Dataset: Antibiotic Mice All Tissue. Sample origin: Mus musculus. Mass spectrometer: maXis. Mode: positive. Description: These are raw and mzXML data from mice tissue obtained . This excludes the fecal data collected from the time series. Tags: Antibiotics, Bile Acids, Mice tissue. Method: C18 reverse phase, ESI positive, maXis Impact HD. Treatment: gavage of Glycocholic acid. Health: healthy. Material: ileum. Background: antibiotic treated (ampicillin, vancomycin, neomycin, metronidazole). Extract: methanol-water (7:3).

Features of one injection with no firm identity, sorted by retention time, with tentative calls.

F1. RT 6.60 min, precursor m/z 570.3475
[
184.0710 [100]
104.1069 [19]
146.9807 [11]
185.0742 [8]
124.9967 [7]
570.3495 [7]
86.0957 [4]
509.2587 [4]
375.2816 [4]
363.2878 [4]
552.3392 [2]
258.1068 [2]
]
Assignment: Probably LPC 22:5, C30H52NO7P, as [M+H]+.
Peaks:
- 86.0957: C5H12N+
- 104.1069: C5H14NO+
- 184.0710: C5H15NO4P+
- 570.3495: precursor

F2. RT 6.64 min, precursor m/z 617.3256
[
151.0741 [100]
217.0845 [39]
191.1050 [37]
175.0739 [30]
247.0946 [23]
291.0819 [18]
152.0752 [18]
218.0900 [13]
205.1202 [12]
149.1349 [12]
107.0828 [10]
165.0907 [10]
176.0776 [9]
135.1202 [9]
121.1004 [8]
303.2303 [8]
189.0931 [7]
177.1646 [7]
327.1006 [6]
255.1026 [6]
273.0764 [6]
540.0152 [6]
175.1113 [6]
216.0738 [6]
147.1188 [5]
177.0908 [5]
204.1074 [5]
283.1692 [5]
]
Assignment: Best ion formula, uncertain: C34H49O10+.
Peaks:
- 121.1004: C9H13+
- 151.0741: C9H11O2+
- 165.0907: C10H13O2+
- 175.0739: C11H11O2+
- 175.1113: C12H15O+
- 177.0908: C11H13O2+
- 177.1646: C13H21+
- 189.0931: C12H13O2+
- 191.1050: C12H15O2+
- 205.1202: C13H17O2+
- 217.0845: C13H13O3+
- 247.0946: C14H15O4+
- 255.1026: C16H15O3+
- 273.0764: C15H13O5+
- 283.1692: C19H23O2+
- 303.2303: C20H31O2+
- 327.1006: C22H15O3+

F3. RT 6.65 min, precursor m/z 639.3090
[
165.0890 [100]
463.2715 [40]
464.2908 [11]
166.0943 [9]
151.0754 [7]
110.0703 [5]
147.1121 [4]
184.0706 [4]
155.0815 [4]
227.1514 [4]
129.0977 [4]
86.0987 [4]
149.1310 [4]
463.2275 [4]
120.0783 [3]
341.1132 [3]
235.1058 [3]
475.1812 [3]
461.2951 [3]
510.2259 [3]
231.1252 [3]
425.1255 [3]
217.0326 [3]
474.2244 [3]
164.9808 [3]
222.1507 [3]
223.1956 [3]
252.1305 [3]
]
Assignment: Best ion formula, uncertain: C37H43N4O6+. This scan alone may not settle the call.
Peaks:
- 110.0703: C5H8N3+
- 147.1121: C6H15N2O2+
- 151.0754: C9H11O2+
- 184.0706: C7H10N3O3+

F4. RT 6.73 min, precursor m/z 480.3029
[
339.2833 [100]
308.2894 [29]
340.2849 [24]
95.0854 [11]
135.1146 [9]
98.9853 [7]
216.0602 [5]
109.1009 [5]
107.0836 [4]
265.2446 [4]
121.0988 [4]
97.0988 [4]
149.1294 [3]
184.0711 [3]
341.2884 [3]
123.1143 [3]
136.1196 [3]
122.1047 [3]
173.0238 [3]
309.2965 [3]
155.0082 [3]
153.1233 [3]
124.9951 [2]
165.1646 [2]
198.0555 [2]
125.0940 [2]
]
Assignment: Best ion formula, uncertain: C23H47NO7P+. This scan alone may not settle the call.
Peaks:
- 95.0854: C7H11+
- 98.9853: H4O4P+
- 107.0836: C8H11+
- 109.1009: C8H13+

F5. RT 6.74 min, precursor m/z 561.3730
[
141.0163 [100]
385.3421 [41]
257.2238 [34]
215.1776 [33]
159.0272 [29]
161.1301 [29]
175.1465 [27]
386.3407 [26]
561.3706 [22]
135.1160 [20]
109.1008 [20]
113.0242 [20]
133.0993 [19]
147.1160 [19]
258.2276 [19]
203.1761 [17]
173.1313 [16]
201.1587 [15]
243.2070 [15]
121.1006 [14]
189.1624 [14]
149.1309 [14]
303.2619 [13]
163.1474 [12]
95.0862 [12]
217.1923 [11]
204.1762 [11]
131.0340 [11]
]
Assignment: Best ion formula, uncertain: C33H53O7+.
Peaks:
- 95.0862: C7H11+
- 109.1008: C8H13+
- 113.0242: C5H5O3+
- 121.1006: C9H13+
- 131.0340: C5H7O4+
- 133.0993: C10H13+
- 135.1160: C10H15+
- 141.0163: C6H5O4+
- 147.1160: C11H15+
- 149.1309: C11H17+
- 159.0272: C6H7O5+
- 163.1474: C12H19+
- 173.1313: C13H17+
- 175.1465: C13H19+
- 189.1624: C14H21+
- 215.1776: C16H23+
- 217.1923: C16H25+
- 257.2238: C19H29+
- 385.3421: C27H45O+ (C6H8O6 lost)

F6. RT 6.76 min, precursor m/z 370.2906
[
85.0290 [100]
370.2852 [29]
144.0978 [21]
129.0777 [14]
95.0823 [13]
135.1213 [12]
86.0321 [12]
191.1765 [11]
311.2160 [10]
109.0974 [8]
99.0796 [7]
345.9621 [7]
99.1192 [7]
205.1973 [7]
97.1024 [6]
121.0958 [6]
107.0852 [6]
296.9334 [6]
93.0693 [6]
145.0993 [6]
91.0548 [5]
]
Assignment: Tentatively the lipid CAR 14:1 (C21H40NO4, [M]+). This scan alone may not settle the call.
Peaks:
- 85.0290: C4H5O2+
- 91.0548: C7H7+
- 93.0693: C7H9+
- 97.1024: C7H13+
- 99.0796: C6H11O+
- 107.0852: C8H11+

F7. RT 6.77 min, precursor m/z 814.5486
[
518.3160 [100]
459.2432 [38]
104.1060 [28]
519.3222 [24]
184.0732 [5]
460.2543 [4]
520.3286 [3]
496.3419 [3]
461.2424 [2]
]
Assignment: Best ion formula, uncertain: C44H81NO10P+. This scan alone may not settle the call.
Peaks:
- 104.1060: C5H14NO+
- 184.0732: C5H15NO4P+

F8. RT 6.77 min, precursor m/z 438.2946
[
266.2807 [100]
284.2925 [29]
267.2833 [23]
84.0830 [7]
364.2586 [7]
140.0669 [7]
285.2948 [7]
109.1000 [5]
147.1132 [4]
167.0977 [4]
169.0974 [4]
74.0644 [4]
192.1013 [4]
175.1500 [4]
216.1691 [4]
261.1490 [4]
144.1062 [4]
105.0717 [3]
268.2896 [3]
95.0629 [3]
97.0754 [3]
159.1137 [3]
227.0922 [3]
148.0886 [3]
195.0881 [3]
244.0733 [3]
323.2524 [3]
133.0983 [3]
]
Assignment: Ion formula C21H45NO6P+; adduct and structure open.

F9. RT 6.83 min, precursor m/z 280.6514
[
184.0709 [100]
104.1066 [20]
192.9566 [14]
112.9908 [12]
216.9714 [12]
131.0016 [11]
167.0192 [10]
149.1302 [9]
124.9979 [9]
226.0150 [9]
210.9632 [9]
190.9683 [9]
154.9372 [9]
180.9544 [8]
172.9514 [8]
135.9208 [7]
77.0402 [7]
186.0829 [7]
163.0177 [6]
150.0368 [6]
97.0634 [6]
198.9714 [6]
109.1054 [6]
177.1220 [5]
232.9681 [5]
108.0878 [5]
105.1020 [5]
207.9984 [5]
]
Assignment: Likely inorganic or metal-containing ion. This scan alone may not settle the call.

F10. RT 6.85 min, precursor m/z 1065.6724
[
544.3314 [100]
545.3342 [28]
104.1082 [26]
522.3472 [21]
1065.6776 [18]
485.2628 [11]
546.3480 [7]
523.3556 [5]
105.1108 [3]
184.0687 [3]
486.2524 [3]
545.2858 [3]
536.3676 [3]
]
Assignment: Ion formula C52H104N2NaO14P2+; adduct and structure open. Some main peaks are unassigned, so the spectrum may be mixed.

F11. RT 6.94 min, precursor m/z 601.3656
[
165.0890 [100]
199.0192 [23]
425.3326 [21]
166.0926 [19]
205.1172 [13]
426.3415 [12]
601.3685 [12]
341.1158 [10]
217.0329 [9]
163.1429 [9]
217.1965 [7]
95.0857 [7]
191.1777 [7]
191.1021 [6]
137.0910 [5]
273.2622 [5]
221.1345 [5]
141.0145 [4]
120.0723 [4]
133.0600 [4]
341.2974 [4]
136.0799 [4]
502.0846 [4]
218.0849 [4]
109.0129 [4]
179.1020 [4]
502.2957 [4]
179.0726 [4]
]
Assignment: Best ion formula, uncertain: C35H53O8+. This scan alone may not settle the call.
Peaks:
- 95.0857: C7H11+
- 165.0890: C10H13O2+
- 191.1777: C14H23+
- 217.0329: C8H9O7+
- 217.1965: C16H25+
- 221.1345: C17H17+
- 601.3685: precursor

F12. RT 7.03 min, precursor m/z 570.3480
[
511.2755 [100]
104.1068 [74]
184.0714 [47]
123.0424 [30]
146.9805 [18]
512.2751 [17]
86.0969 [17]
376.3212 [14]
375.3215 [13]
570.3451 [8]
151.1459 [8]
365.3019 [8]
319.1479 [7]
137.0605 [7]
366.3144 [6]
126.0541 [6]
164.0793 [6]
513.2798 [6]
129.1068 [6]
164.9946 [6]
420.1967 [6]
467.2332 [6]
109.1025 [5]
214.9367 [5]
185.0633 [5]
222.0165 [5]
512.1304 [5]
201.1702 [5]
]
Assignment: Likely formula C28H54NO7P ([M+Na]+, ion C28H54NNaO7P+). Class: Glycerophospholipids. This scan alone may not settle the call.
Peaks:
- 86.0969: C5H12N+
- 104.1068: C5H14NO+
- 109.1025: C8H13+
- 137.0605: C8H9O2+
- 146.9805: C2H5NaO4P+
- 511.2755: C25H45NaO7P+ (C3H9N lost)
- 512.2751: C24H44NNaO7P+ (C4H10 lost)

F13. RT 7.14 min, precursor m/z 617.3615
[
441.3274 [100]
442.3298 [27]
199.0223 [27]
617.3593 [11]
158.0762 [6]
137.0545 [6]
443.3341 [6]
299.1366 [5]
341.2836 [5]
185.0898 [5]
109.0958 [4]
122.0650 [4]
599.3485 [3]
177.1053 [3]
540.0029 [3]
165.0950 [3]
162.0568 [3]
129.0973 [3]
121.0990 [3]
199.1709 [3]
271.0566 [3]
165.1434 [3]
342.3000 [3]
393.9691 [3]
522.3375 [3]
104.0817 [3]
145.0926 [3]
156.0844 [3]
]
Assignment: Likely formula C33H54O9 ([M+Na]+, ion C33H54NaO9+). Some main peaks are unassigned, so the spectrum may be mixed.

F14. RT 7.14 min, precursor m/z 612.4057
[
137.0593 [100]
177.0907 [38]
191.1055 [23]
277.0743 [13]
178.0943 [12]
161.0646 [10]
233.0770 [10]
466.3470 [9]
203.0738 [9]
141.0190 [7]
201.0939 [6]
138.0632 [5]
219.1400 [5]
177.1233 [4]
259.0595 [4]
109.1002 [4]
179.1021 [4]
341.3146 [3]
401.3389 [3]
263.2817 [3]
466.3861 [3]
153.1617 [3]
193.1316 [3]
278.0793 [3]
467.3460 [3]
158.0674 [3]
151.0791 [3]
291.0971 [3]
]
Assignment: Likely formula C33H54O9 ([M+NH4]+, ion C33H58NO9+). Class: Prenol lipids.
Peaks:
- 137.0593: C8H9O2+
- 141.0190: C6H5O4+
- 177.0907: C11H13O2+
- 191.1055: C12H15O2+
- 219.1400: C14H19O2+
- 466.3470: C27H48NO5+ (C6H10O4 lost)

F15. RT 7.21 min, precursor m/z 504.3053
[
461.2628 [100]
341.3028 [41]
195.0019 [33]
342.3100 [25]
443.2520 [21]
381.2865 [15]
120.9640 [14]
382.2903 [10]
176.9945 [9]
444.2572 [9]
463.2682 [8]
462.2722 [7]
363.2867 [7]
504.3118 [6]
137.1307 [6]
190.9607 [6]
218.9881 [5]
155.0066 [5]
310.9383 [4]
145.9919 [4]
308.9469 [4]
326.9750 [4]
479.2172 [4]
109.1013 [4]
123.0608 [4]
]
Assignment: Tentatively the lipid LPE 18:0 (C23H48NO7P, [M+Na]+).
Peaks:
- 195.0019: C3H9NaO6P+
- 341.3028: C21H41O3+ (C2H7NNaO4P lost)
- 363.2867: C21H40NaO3+ (C2H8NO4P lost)
- 443.2520: C21H41NaO6P+ (C2H7NO lost)
- 461.2628: C21H43NaO7P+ (C2H5N lost)

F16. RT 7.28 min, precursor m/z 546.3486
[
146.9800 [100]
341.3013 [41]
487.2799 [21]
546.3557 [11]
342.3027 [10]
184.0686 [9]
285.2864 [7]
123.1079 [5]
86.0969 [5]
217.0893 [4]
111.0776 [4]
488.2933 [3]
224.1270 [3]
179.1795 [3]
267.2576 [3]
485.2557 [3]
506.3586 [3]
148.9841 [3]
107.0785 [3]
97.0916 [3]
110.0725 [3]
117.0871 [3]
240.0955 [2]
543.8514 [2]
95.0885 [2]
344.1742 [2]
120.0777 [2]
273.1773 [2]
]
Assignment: Ion formula C26H54NNaO7P+; adduct and structure open.

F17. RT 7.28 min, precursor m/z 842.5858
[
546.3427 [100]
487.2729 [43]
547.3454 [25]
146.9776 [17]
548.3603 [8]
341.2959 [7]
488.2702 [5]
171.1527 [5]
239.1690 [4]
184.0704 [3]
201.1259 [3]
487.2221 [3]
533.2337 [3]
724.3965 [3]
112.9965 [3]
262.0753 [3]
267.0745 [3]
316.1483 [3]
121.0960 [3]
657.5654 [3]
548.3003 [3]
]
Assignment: Best ion formula, uncertain: C46H85NO10P+. This scan alone may not settle the call.
Peaks:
- 546.3427: C24H53NO10P+

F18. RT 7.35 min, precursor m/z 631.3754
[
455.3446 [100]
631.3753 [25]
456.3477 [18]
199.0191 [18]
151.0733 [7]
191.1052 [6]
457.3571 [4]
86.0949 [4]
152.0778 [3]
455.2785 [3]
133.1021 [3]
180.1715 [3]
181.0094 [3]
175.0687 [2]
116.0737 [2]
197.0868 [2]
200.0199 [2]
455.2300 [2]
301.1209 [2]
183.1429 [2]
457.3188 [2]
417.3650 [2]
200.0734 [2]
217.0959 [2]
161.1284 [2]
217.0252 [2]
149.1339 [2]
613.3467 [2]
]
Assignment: Likely formula C34H56O9 ([M+Na]+, ion C34H56NaO9+).
Peaks:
- 455.3446: C28H48NaO3+ (C6H8O6 lost)
- 631.3753: precursor

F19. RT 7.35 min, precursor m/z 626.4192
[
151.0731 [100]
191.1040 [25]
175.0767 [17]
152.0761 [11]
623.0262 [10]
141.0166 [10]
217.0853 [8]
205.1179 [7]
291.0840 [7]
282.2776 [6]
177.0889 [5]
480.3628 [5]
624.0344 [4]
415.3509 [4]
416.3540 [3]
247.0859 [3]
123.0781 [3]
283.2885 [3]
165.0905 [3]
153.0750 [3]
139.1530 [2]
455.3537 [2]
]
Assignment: Best ion formula, uncertain: C34H60NO9+. This scan alone may not settle the call. Some main peaks are unassigned, so the spectrum may be mixed.
